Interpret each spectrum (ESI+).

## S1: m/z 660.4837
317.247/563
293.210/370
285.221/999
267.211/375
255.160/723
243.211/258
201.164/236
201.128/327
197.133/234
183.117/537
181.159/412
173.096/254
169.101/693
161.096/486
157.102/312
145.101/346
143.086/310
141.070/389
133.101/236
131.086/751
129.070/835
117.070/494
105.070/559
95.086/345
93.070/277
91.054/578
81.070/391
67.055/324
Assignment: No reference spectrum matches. Candidate ion formulas, none certain: C39H66NO7+, score 0.53. Assuming C39H66NO7+: peaks explained: 317.247 C21H33O2+, 293.210 C18H29O3+, 285.221 C20H29O+, 267.211 C20H27+, 255.160 C14H23O4+, 243.211 C18H27+, 201.164 C15H21+, 201.128 C14H17O+, 197.133 C15H17+, 183.117 C14H15+, 181.159 C12H21O+, 173.096 C12H13O+, 169.101 C13H13+, 161.096 C11H13O+, 157.102 C12H13+, 145.101 C11H13+, 143.086 C11H11+, 141.070 C11H9+, 133.101 C10H13+, 131.086 C10H11+, 129.070 C10H9+, 117.070 C9H9+, 105.070 C8H9+, 95.086 C7H11+, 93.070 C7H9+, 91.054 C7H7+, 81.070 C6H9+, 67.055 C5H7+. Elutes at 6.1 min.

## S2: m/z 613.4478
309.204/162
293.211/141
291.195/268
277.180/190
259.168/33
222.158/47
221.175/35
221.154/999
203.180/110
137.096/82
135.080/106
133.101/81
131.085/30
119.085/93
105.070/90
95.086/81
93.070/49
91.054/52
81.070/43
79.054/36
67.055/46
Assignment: Tentative composition C38H61O6+. Estimated probability 0.57. Elutes at 6.2 min.
Peak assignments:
- 293.211 C18H29O3+
- 291.195 C18H27O3+
- 277.180 C17H25O3+
- 221.154 C14H21O2+
- 203.180 C15H23+
- 137.096 C9H13O+
- 135.080 C9H11O+
- 133.101 C10H13+
- 119.085 C9H11+
- 105.070 C8H9+
- 95.086 C7H11+
- 93.070 C7H9+
- 91.054 C7H7+
- 81.070 C6H9+
- 67.055 C5H7+

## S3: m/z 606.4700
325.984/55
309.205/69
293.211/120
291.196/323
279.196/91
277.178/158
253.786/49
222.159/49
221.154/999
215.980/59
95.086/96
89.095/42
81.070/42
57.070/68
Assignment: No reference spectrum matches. Formula: undetermined. Low-mass fragments fit 95.086 C7H11+, 57.070 C4H9+. Elutes at 6.3 min.

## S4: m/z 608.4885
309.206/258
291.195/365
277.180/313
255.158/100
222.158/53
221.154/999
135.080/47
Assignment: Tentative composition C36H66NO6+. Estimated probability 0.79. Elutes at 6.5 min.
Peak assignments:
- 309.206 C18H29O4+
- 291.195 C18H27O3+
- 277.180 C17H25O3+
- 255.158 C14H23O4+
- 221.154 C14H21O2+
- 135.080 C9H11O+

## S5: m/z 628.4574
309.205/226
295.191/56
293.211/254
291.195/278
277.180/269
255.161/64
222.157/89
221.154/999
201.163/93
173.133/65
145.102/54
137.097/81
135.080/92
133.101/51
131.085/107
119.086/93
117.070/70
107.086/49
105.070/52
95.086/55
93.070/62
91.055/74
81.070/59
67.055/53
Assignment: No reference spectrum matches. Candidate ion formulas, none certain: C38H62NO6+, score 0.48. Low-mass fragments fit 173.133 C13H17+, 145.102 C11H13+, 137.097 C9H13O+, 133.101 C10H13+, 131.085 C10H11+, 119.086 C9H11+, 117.070 C9H9+, 105.070 C8H9+, 95.086 C7H11+, 93.070 C7H9+, 91.055 C7H7+, 81.070 C6H9+, 67.055 C5H7+. Elutes at 6.1 min.

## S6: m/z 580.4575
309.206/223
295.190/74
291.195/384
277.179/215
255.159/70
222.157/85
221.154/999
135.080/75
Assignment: Tentative composition C34H62NO6+. Estimated probability 0.82. Elutes at 6.3 min.
Peak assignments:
- 309.206 C18H29O4+
- 295.190 C17H27O4+
- 291.195 C18H27O3+
- 277.179 C17H25O3+
- 255.159 C14H23O4+
- 221.154 C14H21O2+
- 135.080 C9H11O+
Candidates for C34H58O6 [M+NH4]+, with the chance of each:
- COC1C(CO)OC(OC2CCC3(C)C(=CCC4C3CCC3(C)C(C(C)CCCC(C)C)CCC43)C2)C(O)C1O, p=0.14
- none of these, p=0.86

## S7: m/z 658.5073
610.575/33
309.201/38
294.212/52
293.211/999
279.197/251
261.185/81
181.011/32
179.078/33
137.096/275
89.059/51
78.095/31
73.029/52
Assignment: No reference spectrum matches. Candidate ion formulas, none certain: C37H72NO6S+, score 0.27. Low-mass fragments fit 89.059 C4H9O2+, 73.029 C3H5O2+. Elutes at 6.2 min.

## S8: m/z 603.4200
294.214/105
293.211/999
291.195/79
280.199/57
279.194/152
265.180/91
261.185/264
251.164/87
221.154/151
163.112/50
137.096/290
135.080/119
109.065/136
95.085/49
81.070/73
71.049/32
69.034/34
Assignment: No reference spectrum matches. Candidate ion formulas, none certain: C31H59N2O9+, score 0.09. Low-mass fragments fit 163.112 C11H15O+, 81.070 C6H9+. Elutes at 6.0 min.

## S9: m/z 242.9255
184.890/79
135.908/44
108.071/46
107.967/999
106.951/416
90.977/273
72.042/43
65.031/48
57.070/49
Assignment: Reads as inorganic or metal-containing ion. Estimated probability 0.80. Elutes at 7.7 min.

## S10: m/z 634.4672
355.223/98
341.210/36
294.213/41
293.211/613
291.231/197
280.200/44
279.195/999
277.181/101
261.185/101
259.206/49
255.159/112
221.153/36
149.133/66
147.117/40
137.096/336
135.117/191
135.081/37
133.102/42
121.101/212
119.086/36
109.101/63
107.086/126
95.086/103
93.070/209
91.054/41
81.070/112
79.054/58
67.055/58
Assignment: Tentative composition C37H64NO7+. Estimated probability 0.57. Elutes at 6.0 min.
Peak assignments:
- 293.211 C18H29O3+
- 291.231 C19H31O2+
- 279.195 C17H27O3+
- 277.181 C17H25O3+
- 261.185 C17H25O2+
- 259.206 C18H27O+
- 255.159 C14H23O4+
- 149.133 C11H17+
- 147.117 C11H15+
- 137.096 C9H13O+
- 135.117 C10H15+
- 133.102 C10H13+
- 121.101 C9H13+
- 109.101 C8H13+
- 107.086 C8H11+
- 95.086 C7H11+
- 93.070 C7H9+
- 91.054 C7H7+
- 81.070 C6H9+
- 79.054 C6H7+
- 67.055 C5H7+

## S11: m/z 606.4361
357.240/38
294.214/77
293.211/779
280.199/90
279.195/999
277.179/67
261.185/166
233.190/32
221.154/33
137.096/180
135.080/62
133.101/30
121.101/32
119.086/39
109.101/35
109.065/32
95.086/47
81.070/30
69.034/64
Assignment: Tentative composition C35H60NO7+. Estimated probability 0.51. Elutes at 6.0 min.
Peak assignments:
- 293.211 C18H29O3+
- 279.195 C17H27O3+
- 277.179 C17H25O3+
- 261.185 C17H25O2+
- 137.096 C9H13O+
- 135.080 C9H11O+
- 95.086 C7H11+
- 69.034 C4H5O+

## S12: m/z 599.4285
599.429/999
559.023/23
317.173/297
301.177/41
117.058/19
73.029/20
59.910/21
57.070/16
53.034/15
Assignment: Tentative composition C35H60NaO6+. Estimated probability 0.76. Elutes at 6.2 min.
Peak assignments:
- 599.429 C35H60NaO6+ (precursor)
- 317.173 C17H26NaO4+
- 301.177 C17H26NaO3+
- 73.029 C3H5O2+
- 57.070 C4H9+

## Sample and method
Source given for the study: environmental samples
Mass spectrometer: Q Exactive
Study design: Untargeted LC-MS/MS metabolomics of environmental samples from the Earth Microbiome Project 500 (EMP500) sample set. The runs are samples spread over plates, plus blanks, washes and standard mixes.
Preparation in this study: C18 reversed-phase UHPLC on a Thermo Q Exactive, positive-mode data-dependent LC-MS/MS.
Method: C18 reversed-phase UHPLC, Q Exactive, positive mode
Study: EMP 500 Metabolomics
